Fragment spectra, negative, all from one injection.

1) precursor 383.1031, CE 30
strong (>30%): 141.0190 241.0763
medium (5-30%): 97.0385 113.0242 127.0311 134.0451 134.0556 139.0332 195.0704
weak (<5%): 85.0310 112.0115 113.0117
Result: Tentative composition C14H16N5O8-. The selected precursor is its M+1 isotope peak. Observed at 6.3 min.

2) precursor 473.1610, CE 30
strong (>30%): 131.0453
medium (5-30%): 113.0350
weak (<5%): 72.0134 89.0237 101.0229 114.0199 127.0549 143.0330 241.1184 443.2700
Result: Small ions: 113.0350 C4H5N2O2-. Tentative formulas, best first: C21H25N6O5S- (score 0.08, explains 88%). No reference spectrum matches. Observed at 6.3 min.

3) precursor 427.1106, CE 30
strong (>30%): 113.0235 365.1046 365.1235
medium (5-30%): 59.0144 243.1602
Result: Small ions: 113.0235 C5H5O3-, 59.0144 C2H3O2-. Commonly read as 113.0235 (hexuronic acid or hexose fragment), though other structures fit. Formula: undetermined. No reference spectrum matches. Observed at 6.3 min.

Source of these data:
Species named by the depositors: Galaxea fascicularis, Clavularia inflata
Instrument: ABI Sciex 6600 TripleTOF
Preparation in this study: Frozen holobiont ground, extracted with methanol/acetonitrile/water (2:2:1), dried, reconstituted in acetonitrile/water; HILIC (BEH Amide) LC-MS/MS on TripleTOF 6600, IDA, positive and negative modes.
Treatment: control (27 °C)
Material: whole coral holobiont
Method: HILIC, negative mode
Time: 72 h
Study: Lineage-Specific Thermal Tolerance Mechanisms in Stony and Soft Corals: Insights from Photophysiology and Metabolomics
